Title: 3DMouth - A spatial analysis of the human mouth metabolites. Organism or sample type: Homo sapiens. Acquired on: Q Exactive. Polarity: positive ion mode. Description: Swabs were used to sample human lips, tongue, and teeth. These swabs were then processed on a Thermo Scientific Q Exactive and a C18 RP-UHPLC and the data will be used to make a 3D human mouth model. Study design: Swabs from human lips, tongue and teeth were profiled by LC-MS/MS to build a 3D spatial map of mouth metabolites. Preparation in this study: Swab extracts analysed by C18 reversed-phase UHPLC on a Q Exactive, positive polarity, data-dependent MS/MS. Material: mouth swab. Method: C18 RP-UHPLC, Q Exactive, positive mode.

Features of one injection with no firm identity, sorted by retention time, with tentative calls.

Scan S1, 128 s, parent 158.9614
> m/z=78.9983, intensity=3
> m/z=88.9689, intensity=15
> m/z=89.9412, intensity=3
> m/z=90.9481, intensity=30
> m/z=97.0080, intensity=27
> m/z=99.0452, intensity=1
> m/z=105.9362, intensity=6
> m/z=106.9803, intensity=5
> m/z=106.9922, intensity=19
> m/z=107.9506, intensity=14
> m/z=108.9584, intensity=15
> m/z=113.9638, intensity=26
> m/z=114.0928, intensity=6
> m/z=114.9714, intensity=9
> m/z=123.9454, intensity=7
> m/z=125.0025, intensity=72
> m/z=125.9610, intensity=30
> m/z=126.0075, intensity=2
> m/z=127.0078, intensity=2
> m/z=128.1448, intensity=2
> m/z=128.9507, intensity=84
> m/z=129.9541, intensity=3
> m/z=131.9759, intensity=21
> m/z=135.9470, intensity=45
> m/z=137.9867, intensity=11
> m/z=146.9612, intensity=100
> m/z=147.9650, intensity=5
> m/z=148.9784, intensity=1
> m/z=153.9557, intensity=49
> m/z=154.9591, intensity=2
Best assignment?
Reads as inorganic or metal-containing ion. Estimated probability 0.80.

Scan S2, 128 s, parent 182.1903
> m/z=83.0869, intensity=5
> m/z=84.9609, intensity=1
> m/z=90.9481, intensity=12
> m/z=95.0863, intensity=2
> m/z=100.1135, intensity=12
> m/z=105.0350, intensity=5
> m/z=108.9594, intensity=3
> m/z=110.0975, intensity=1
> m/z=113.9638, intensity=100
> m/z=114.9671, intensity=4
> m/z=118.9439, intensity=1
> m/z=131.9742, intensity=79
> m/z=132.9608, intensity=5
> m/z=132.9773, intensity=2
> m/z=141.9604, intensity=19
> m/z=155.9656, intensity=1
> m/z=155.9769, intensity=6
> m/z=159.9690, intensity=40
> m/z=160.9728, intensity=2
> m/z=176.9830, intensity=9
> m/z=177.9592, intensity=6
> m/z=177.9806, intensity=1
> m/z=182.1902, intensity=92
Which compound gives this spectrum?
The ion is C12H24N+. Much of the strong signal is not assigned to this ion.

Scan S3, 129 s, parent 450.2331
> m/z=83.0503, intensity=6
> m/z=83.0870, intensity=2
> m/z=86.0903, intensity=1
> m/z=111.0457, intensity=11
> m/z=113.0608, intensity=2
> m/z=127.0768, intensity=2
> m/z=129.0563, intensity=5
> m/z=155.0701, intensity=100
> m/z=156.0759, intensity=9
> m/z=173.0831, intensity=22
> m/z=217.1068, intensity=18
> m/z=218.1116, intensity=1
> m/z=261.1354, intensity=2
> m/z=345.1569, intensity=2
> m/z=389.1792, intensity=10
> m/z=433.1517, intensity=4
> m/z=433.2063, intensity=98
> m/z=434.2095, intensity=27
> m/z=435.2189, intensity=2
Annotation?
Likely 1,4,7,14,17,20-hexaoxacyclohexacosane-8,13,21,26-tetrone, O=C1CCCCC(=O)OCCOCCOC(=O)CCCCC(=O)OCCOCCO1 (C20H32O10, [M+NH4]+). Likely class: Carboxylic acids and derivatives. Estimated probability 0.74.
Fragment ions: 83.0503 C5H7O+; 111.0457 C6H7O2+; 129.0563 C6H9O3+; 155.0701 C8H11O3+; 173.0831 C8H13O4+; 217.1068 C10H17O5+; 389.1792 C18H29O9+ loss of C2H7NO; 433.2063 C20H33O10+ loss of NH3
Ranked candidates for C20H32O10 [M+NH4]+: 1,4,7,14,17,20-hexaoxacyclohexacosane-8,13,21,26-tetrone, O=C1CCCCC(=O)OCCOCCOC(=O)CCCCC(=O)OCCOCCO1: 0.74; other: 0.26

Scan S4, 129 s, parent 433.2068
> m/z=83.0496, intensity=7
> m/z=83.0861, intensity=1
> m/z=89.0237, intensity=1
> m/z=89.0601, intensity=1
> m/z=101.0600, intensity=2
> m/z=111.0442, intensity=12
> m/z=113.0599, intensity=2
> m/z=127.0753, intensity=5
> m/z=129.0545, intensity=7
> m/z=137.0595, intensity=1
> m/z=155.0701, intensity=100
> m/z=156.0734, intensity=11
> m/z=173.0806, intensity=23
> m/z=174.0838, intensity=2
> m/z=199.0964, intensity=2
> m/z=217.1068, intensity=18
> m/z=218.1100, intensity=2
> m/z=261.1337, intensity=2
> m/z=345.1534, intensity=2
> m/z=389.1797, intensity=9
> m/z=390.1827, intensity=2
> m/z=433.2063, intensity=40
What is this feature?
[M+H]+ of C20H32O10; best candidate, uncertain: 1,4,7,14,17,20-hexaoxacyclohexacosane-8,13,21,26-tetrone, O=C1CCCCC(=O)OCCOCCOC(=O)CCCCC(=O)OCCOCCO1. Likely class: Carboxylic acids and derivatives. Estimated probability 0.67.
Fragment ions: 83.0496 C5H7O+; 111.0442 C6H7O2+; 127.0753 C7H11O2+; 129.0545 C6H9O3+; 155.0701 C8H11O3+; 173.0806 C8H13O4+; 217.1068 C10H17O5+; 389.1797 C18H29O9+ loss of C2H4O; 433.2063 C20H33O10+ (precursor)
Ranked candidates for C20H32O10 [M+H]+: 1,4,7,14,17,20-hexaoxacyclohexacosane-8,13,21,26-tetrone, O=C1CCCCC(=O)OCCOCCOC(=O)CCCCC(=O)OCCOCCO1: 0.67; other: 0.33

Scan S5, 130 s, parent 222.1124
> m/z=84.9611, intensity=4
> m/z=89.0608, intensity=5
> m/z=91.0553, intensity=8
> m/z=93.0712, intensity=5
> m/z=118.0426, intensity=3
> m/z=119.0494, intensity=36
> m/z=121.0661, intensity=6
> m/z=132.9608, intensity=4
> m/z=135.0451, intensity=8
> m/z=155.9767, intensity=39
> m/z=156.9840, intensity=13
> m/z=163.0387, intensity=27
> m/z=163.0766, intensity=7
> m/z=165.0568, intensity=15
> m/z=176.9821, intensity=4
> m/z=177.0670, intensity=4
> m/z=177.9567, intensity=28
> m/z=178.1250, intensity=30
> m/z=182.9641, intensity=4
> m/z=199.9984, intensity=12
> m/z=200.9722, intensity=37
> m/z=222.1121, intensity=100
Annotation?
The ion is C12H16NO3+. Estimated probability 0.96.
Fragment ions: 91.0553 C7H7+; 93.0712 C7H9+; 119.0494 C8H7O+; 121.0661 C8H9O+; 135.0451 C8H7O2+ loss of C4H9NO; 163.0387 C9H7O3+ loss of C3H9N; 163.0766 C10H11O2+ loss of C2H5NO; 165.0568 C9H9O3+ loss of C3H7N; 178.1250 C11H16NO+ loss of CO2; 222.1121 C12H16NO3+ (precursor)

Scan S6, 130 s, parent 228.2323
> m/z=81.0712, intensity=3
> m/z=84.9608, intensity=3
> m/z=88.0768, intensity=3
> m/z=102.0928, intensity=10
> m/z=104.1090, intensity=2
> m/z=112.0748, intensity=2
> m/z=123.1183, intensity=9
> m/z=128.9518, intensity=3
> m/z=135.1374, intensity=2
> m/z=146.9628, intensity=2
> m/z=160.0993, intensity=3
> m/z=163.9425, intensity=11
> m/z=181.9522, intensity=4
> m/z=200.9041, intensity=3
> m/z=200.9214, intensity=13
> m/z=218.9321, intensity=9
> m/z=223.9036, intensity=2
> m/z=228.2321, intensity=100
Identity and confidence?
Best ion formula, uncertain: C14H30NO+. This scan alone may not settle the call.

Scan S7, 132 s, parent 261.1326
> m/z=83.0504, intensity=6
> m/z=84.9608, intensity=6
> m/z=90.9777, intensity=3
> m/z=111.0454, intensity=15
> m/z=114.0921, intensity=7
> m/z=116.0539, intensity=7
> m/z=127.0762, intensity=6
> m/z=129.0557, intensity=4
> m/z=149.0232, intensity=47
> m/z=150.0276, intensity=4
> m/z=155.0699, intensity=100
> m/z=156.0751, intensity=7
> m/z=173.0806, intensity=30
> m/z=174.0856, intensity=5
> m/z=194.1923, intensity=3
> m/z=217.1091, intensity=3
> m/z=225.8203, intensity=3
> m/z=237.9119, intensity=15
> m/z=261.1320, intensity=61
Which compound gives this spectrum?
Probably not a sample metabolite as such: magnesium adduct ion, MgC12H19N3O2+. Estimated probability 0.65.

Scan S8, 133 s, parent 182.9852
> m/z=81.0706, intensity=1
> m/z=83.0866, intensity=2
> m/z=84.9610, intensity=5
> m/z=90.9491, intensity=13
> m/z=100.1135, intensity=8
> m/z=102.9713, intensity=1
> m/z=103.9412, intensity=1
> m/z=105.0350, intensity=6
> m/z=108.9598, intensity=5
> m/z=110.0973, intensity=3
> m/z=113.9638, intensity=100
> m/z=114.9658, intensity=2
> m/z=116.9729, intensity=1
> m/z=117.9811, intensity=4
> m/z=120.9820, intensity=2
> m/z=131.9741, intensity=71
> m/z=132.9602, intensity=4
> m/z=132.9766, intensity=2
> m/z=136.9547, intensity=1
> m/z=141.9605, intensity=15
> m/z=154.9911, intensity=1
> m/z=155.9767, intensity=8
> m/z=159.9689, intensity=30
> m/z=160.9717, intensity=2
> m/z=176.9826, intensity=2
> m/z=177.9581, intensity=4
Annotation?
Reads as inorganic or metal-containing ion. Estimated probability 0.80.
